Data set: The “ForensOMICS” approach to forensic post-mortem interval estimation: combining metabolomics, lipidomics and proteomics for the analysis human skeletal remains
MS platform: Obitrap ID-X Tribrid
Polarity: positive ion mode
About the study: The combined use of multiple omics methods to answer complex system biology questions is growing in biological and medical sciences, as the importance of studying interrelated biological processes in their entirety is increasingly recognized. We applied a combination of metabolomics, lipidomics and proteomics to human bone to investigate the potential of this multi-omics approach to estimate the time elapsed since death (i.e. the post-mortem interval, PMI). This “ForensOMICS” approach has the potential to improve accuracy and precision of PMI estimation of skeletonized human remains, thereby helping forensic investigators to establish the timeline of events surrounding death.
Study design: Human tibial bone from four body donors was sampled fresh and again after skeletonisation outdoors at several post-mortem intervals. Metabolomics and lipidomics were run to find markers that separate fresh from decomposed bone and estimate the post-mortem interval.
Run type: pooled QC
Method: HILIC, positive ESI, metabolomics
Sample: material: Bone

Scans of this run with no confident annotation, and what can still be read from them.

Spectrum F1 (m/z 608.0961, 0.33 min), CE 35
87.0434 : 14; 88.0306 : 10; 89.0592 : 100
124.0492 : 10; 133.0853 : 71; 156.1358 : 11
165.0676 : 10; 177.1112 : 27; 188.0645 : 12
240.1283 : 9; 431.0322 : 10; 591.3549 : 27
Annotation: No confident match or formula. The spectrum may be mixed.

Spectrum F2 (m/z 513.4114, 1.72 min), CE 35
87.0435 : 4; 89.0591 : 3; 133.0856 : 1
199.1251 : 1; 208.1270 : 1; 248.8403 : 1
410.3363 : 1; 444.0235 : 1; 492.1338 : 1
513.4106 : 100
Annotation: Not annotated.

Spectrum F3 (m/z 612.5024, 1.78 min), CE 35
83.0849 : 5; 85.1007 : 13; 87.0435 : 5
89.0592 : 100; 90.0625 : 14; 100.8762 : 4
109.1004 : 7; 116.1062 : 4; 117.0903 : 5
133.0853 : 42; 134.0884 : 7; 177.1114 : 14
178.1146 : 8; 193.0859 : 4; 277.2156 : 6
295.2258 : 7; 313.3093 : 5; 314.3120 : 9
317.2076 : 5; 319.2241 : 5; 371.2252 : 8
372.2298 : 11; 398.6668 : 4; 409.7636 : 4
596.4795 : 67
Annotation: Likely formula C32H66O9 ([M+NH4]+, ion C32H70NO9+). Class: Organooxygen compounds. Estimated probability 0.89.
Peak assignments: 371.2252 C16H35O9+; 319.2241 C20H31O3+; 313.3093 C20H41O2+; 295.2258 C18H31O3+; 277.2156 C18H29O2+; 193.0859 C11H13O3+; 117.0903 C6H13O2+; 109.1004 C8H13+; 87.0435 C4H7O2+; 85.1007 C6H13+; 83.0849 C6H11+
Structure candidates for C32H66O9 [M+NH4]+, most likely first: CCCCCCCCCCCCCCCCOCCOCCOCCOCCOCCOCCOCCOCCO 0.53; none of these 0.47

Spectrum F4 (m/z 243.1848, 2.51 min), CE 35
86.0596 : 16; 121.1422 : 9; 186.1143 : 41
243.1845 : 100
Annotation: Best ion formula, uncertain: C16H23N2+. Estimated probability 0.76.
Peak assignments: 243.1845 C16H23N2+ (precursor); 186.1143 C12H14N2+•

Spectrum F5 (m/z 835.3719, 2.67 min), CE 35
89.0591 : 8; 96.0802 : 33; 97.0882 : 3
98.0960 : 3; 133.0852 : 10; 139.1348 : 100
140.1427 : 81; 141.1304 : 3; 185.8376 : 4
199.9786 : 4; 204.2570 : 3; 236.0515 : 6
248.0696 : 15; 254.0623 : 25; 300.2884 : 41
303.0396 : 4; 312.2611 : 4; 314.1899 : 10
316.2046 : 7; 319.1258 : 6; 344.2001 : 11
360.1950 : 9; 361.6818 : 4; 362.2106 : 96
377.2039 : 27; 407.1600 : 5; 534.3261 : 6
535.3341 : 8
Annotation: Unknown.

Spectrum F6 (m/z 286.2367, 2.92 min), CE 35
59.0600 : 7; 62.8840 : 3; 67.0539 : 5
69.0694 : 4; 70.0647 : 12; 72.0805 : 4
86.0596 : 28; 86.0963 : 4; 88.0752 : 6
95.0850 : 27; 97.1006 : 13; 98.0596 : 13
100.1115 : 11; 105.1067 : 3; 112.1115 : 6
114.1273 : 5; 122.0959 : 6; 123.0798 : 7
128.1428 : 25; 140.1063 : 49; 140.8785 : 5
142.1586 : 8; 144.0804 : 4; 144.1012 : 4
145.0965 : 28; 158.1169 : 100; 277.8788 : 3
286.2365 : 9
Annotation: Likely formula C16H31NO3 ([M+H]+, ion C16H32NO3+). Estimated probability 0.70.
Peak assignments: 286.2365 C16H32NO3+ (precursor); 158.1169 C8H16NO2+; 142.1586 C9H20N+; 140.1063 C8H14NO+; 128.1428 C8H18N+; 123.0798 C8H11O+; 122.0959 C8H12N+; 114.1273 C7H16N+; 112.1115 C7H14N+; 100.1115 C6H14N+; 98.0596 C5H8NO+; 97.1006 C7H13+; 95.0850 C7H11+; 88.0752 C4H10NO+; 86.0596 C4H8NO+; 70.0647 C4H8N+; 67.0539 C5H7+

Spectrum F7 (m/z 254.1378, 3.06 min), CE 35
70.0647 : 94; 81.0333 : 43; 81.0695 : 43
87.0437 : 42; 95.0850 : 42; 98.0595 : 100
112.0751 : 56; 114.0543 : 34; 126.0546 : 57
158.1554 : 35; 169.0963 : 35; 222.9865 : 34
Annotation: Best ion formula, uncertain: C13H20NO4+. Estimated probability 0.62.
Peak assignments: 126.0546 C6H8NO2+; 114.0543 C5H8NO2+; 112.0751 C6H10NO+; 98.0595 C5H8NO+; 95.0850 C7H11+; 87.0437 C4H7O2+; 81.0695 C6H9+; 81.0333 C5H5O+; 70.0647 C4H8N+

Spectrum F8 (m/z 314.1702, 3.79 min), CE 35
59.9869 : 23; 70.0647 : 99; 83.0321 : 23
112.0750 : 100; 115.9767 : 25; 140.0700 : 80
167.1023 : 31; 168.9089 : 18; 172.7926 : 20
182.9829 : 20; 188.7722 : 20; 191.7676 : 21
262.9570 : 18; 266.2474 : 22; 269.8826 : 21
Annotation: Likely formula C14H23N3O5 ([M+H]+, ion C14H24N3O5+). This scan alone may not settle the call. Estimated probability 0.92.
Peak assignments: 167.1023 C5H15N2O4+; 140.0700 C7H10NO2+; 112.0750 C6H10NO+; 70.0647 C4H8N+

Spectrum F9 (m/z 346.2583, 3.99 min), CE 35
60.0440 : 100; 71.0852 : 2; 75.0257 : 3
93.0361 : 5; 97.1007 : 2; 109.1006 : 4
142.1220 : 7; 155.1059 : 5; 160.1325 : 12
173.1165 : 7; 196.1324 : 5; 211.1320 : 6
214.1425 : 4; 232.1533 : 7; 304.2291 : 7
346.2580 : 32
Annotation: Ranked ion formulas (unconfirmed): C18H36NO5+ (74% of fragment height). If right, neutral C18H35NO5, [M+H]+. If C18H36NO5+: peaks explained: 232.1533 C11H22NO4+, 214.1425 C11H20NO3+, 173.1165 C9H17O3+, 160.1325 C8H18NO2+, 155.1059 C9H15O2+, 142.1220 C8H16NO+, 109.1006 C8H13+, 60.0440 C2H6NO+.

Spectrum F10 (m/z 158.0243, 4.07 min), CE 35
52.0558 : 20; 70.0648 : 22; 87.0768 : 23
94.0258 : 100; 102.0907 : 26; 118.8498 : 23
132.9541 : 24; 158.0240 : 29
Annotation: No annotation.

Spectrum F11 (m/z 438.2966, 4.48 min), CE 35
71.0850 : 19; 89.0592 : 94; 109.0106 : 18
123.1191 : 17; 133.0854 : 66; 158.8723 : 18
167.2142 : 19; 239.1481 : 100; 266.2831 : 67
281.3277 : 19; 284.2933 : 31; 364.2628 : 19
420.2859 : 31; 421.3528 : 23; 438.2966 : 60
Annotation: Composition C21H45NO6P+; not identified further. Class: Glycerophospholipids. Estimated probability 1.00. The spectrum may be mixed.
Peak assignments: 438.2966 C21H45NO6P+ (precursor); 420.2859 C21H43NO5P+ (H2O lost); 284.2933 C18H38NO+; 266.2831 C18H36N+; 71.0850 C5H11+

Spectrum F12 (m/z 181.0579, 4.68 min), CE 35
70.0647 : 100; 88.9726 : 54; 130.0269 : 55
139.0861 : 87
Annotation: Composition C6H10N2NaO3+; not identified further. Another ion of the same compound would help confirm this.

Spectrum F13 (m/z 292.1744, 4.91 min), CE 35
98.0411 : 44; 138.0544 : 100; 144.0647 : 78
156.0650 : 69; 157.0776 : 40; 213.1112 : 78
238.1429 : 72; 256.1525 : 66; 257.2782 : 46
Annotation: Best ion formula, uncertain: C13H26NO6+. Estimated probability 0.71.
Peak assignments: 256.1525 C13H22NO4+ (2 H2O lost); 238.1429 C13H20NO3+ (3 H2O lost); 213.1112 C11H17O4+ (C2H9NO2 lost); 156.0650 C7H10NO3+; 144.0647 C6H10NO3+; 138.0544 C7H8NO2+
Structure candidates for C13H25NO6 [M+H]+, most likely first: CCCCCOC1OC(CO)C(O)C(O)C1NC(C)=O 0.29; CC(=O)NC1C(OCCC(C)C)OC(CO)C(O)C1O 0.07; CCC(C)(C)OC1OC(CO)C(O)C(O)C1NC(C)=O 0.06; CCCCCCC(=O)NC1C(O)OC(CO)C(O)C1O (in silico) 0.03; none of these 0.55

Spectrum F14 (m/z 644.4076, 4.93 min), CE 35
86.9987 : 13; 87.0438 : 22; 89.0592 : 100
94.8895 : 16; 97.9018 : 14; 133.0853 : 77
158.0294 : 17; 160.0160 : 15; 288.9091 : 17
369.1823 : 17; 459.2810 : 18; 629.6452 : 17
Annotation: Unknown. The spectrum may be mixed.

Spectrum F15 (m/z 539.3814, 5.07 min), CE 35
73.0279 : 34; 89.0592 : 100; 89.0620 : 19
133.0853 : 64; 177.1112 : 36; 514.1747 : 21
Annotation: No annotation. The spectrum may be mixed.

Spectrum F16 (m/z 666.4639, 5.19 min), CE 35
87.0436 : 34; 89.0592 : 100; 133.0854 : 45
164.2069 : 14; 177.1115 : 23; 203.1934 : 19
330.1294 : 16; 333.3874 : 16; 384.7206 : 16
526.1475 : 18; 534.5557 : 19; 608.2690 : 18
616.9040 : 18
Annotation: Unassigned. The spectrum may be mixed.

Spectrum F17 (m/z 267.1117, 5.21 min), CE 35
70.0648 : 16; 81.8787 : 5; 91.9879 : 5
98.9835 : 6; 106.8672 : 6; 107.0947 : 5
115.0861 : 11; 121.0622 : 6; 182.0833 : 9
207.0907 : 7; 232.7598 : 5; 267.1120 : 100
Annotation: Best ion formula, uncertain: C16H15N2O2+.

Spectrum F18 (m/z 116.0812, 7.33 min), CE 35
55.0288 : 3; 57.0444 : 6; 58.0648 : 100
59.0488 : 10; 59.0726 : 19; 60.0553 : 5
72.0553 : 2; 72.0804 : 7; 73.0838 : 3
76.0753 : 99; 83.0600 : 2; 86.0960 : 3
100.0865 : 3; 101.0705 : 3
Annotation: Likely formula C4H9N3O ([M+H]+, ion C4H10N3O+). This scan alone may not settle the call. Estimated probability 0.81.
Peak assignments: 76.0753 C3H10NO+ (CN2 lost); 59.0488 C3H7O+ (CH3N3 lost); 58.0648 C3H8N+ (CH2N2O lost); 57.0444 C2H5N2+ (C2H5NO lost)

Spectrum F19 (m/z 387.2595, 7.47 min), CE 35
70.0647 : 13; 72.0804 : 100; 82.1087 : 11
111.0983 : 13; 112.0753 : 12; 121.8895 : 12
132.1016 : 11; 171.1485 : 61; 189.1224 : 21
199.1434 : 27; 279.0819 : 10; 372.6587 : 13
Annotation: Likely formula C18H34N4O5 ([M+H]+, ion C18H35N4O5+). Estimated probability 0.90.
Peak assignments: 199.1434 C10H19N2O2+; 189.1224 C8H17N2O3+; 171.1485 C9H19N2O+; 132.1016 C6H14NO2+; 112.0753 C6H10NO+; 72.0804 C4H10N+; 70.0647 C4H8N+
